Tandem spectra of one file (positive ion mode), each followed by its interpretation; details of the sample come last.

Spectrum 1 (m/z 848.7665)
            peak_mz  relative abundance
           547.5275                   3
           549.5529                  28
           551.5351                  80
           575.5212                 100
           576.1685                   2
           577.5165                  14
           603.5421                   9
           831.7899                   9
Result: Likely formula C53H98O6 ([M+NH4]+, ion C53H102NO6+). Likely class: Glycerolipids. Confidence 0.89. Observed at 27.8 min.
Peaks: 575.5212 = C34H71O6+ | 577.5165 = C37H69O4+

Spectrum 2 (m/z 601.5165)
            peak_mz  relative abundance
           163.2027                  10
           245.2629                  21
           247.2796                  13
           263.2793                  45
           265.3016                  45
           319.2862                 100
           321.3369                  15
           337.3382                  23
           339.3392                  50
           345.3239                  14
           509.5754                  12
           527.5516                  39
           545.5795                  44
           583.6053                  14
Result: Tentative composition C39H69O4+. A better scan would help confirm this. Observed at 27.9 min.

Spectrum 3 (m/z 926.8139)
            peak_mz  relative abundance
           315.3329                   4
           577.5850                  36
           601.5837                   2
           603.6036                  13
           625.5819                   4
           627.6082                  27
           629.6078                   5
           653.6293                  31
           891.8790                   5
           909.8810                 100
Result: Tentative composition C59H108NO6+. Much of the strong signal is not assigned to this ion. Observed at 28.0 min.

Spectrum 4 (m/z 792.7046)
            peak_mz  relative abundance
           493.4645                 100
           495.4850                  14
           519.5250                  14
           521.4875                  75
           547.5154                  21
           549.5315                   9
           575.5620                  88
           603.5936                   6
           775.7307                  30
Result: Composition C49H94NO6+; not identified further. A better scan would help confirm this. Observed at 26.6 min.

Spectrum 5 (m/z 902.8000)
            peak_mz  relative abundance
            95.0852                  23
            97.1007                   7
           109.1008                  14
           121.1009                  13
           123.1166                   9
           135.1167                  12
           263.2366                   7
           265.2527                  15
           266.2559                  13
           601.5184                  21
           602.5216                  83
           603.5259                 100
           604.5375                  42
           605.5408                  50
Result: By mass alone: 135.1167 C10H15+, 123.1166 C9H15+, 121.1009 C9H13+, 109.1008 C8H13+, 97.1007 C7H13+, 95.0852 C7H11+. No formula scored well. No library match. Observed at 27.8 min.

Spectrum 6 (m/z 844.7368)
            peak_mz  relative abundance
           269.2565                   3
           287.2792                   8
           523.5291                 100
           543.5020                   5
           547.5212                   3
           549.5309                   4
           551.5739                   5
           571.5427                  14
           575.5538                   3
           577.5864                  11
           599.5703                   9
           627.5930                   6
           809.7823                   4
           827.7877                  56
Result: Tentative composition C53H98NO6+. Observed at 27.1 min.

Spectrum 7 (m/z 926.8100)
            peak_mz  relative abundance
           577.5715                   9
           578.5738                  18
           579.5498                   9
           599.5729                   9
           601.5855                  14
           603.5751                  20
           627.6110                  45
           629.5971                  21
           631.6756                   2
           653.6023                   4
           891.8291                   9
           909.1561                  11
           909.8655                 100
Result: Composition C59H108NO6+; not identified further. A better scan would help confirm this. Much of the strong signal is not assigned to this ion. Observed at 27.9 min.

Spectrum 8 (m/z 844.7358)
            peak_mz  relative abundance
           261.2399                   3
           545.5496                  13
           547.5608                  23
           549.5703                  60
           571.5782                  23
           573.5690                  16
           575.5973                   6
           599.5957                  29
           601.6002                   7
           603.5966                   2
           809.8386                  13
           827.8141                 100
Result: Tentative composition C53H98NO6+. Observed at 26.9 min.

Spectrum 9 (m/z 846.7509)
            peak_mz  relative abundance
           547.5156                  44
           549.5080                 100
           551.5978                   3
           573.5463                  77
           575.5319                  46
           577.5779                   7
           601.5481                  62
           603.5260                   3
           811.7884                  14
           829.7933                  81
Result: Composition C53H100NO6+; not identified further. A better scan would help confirm this. Observed at 27.3 min.

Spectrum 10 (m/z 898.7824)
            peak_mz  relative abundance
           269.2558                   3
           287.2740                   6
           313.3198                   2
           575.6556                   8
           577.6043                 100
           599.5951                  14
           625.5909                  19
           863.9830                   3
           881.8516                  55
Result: Tentative composition C57H104NO6+. Observed at 27.7 min.

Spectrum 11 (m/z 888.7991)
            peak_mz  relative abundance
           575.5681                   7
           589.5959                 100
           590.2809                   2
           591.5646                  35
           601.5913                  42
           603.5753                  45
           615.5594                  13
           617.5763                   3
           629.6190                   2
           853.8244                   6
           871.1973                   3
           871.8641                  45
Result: Tentative composition C56H106NO6+. Observed at 28.0 min.

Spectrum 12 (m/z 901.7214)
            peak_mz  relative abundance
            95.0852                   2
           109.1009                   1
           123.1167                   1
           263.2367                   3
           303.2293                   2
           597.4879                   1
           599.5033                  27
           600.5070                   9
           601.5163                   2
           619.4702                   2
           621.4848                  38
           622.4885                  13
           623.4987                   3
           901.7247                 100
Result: Tentative composition C57H98NaO6+. Observed at 26.9 min.
Peaks: 95.0852 = C7H11+ | 263.2367 = C18H31O+ | 303.2293 = C18H32NaO2+ | 599.5033 = C39H67O4+ | 623.4987 = C39H68NaO4+ | 901.7247 = C57H98NaO6+ (precursor)

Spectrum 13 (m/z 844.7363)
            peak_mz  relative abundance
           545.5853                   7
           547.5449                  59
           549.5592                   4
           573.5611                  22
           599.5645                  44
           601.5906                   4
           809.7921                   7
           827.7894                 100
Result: Tentative composition C53H98NO6+. Confidence 0.79. Observed at 26.8 min.
Peaks: 547.5449 = C37H71O2+ | 549.5592 = C37H73O2+ | 573.5611 = C39H73O2+ | 599.5645 = C40H73NO2+• | 601.5906 = C41H77O2+

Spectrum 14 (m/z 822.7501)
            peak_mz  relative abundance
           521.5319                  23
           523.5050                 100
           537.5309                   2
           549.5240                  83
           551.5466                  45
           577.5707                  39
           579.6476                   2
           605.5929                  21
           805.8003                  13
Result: Tentative composition C51H100NO6+. A better scan would help confirm this. Observed at 27.9 min.

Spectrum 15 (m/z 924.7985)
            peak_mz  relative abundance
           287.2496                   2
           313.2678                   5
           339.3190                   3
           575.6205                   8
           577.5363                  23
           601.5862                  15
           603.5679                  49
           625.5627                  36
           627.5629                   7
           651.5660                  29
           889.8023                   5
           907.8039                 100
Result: Tentative composition C59H106NO6+. Observed at 27.6 min.

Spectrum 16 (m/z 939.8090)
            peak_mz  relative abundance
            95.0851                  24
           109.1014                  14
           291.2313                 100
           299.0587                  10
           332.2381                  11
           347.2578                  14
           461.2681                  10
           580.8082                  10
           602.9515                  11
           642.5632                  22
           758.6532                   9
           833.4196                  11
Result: Tentative composition C59H107N2O6+. This ion alone may not settle the call. Confidence 0.56. Observed at 27.6 min.
Peaks: 95.0851 = C7H11+ | 109.1014 = C8H13+ | 291.2313 = C19H31O2+ | 347.2578 = C22H35O3+ | 461.2681 = C30H37O4+ | 642.5632 = C38H76NO6+

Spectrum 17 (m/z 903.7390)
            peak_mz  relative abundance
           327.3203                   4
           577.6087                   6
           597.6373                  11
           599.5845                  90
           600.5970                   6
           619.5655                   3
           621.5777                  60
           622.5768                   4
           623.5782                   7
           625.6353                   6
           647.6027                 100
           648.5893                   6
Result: Tentative composition C57H100NaO6+. A better scan would help confirm this. Observed at 27.6 min.

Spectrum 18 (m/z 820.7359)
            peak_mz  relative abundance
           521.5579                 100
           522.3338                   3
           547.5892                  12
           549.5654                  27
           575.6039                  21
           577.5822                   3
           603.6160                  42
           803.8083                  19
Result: Composition C51H98NO6+; not identified further. A better scan would help confirm this. Observed at 27.2 min.

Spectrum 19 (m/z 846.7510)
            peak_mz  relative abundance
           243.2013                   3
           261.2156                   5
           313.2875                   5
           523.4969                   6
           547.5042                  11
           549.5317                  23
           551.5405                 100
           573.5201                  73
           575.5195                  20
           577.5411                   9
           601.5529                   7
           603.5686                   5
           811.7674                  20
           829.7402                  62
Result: Composition C53H100NO6+; not identified further. A better scan would help confirm this. Observed at 27.5 min.

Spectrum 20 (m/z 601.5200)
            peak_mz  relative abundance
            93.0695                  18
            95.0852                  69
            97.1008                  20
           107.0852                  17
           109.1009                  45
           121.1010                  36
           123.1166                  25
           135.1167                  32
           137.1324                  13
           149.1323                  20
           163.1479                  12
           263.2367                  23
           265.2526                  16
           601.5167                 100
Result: Likely formula C39H70O5 ([M+H-H2O]+, ion C39H69O4+). Confidence 0.85. Observed at 27.4 min.
Peaks: 93.0695 = C7H9+ | 95.0852 = C7H11+ | 97.1008 = C7H13+ | 107.0852 = C8H11+ | 109.1009 = C8H13+ | 121.1010 = C9H13+ | 123.1166 = C9H15+ | 135.1167 = C10H15+ | 137.1324 = C10H17+ | 149.1323 = C11H17+ | 163.1479 = C12H19+ | 263.2367 = C18H31O+ | 265.2526 = C18H33O+ | 601.5167 = C39H69O4+ (precursor)

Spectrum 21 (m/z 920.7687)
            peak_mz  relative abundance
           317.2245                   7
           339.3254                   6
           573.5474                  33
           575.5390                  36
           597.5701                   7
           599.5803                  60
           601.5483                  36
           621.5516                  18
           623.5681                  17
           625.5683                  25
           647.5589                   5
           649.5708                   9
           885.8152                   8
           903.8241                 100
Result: Tentative composition C59H102NO6+. Observed at 26.9 min.

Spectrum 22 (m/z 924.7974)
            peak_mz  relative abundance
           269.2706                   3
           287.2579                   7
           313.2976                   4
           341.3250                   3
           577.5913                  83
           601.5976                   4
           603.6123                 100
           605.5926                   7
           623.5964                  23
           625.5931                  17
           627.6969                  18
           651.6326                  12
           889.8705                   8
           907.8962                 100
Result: Tentative composition C59H106NO6+. A better scan would help confirm this. Observed at 27.8 min.

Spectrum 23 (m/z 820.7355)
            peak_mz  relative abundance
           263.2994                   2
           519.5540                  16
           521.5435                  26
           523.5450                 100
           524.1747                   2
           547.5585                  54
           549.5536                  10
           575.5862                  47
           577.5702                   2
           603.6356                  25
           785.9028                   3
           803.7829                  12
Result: Tentative composition C51H98NO6+. A better scan would help confirm this. Observed at 27.3 min.

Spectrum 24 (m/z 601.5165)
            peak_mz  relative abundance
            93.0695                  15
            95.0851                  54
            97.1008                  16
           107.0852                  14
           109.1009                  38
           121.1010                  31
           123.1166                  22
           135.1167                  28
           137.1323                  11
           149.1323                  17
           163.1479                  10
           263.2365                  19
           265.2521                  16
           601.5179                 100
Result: Tentative composition C39H69O4+. Confidence 0.85. Observed at 27.9 min.
Peaks: 93.0695 = C7H9+ | 95.0851 = C7H11+ | 97.1008 = C7H13+ | 107.0852 = C8H11+ | 109.1009 = C8H13+ | 121.1010 = C9H13+ | 123.1166 = C9H15+ | 135.1167 = C10H15+ | 137.1323 = C10H17+ | 149.1323 = C11H17+ | 163.1479 = C12H19+ | 263.2365 = C18H31O+ | 265.2521 = C18H33O+ | 601.5179 = C39H69O4+ (precursor)

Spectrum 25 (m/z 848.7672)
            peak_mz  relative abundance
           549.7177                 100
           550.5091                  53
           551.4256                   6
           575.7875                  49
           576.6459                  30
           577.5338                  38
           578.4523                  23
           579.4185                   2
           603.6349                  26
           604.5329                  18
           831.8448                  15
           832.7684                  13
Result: Tentative composition C53H102NO6+. Observed at 27.7 min.

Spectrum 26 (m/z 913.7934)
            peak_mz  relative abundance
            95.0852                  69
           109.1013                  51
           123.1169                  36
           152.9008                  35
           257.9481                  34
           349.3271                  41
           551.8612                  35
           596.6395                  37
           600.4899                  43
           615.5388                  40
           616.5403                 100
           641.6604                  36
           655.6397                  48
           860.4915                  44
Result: Tentative composition C57H105N2O6+. This ion alone may not settle the call. Observed at 27.5 min.

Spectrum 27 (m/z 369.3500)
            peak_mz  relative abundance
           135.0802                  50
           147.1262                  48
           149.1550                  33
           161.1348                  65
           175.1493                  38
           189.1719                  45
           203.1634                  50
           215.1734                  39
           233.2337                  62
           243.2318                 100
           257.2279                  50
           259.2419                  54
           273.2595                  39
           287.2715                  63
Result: Tentative composition C27H45+. A better scan would help confirm this. Much of the strong signal is not assigned to this ion. Observed at 27.9 min.

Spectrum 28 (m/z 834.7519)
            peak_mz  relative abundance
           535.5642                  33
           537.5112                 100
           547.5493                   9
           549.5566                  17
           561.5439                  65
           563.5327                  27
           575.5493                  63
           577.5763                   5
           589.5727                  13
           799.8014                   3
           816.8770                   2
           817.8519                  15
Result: Tentative composition C52H100NO6+. Observed at 27.5 min.

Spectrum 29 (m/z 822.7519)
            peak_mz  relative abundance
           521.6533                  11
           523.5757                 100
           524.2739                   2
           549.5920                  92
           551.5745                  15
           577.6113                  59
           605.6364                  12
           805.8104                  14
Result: Composition C51H100NO6+; not identified further. A better scan would help confirm this. Observed at 27.7 min.

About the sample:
Sample origin: Homo sapiens
Acquired on: LTQ Velos ETD
Preparation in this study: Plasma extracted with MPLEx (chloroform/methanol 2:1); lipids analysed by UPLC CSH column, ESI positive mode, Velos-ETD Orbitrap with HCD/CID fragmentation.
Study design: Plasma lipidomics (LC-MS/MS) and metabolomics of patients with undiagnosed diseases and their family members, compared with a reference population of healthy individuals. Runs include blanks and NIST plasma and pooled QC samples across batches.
Material: blood plasma
Method: LC-MS/MS lipidomics, positive mode
Dataset: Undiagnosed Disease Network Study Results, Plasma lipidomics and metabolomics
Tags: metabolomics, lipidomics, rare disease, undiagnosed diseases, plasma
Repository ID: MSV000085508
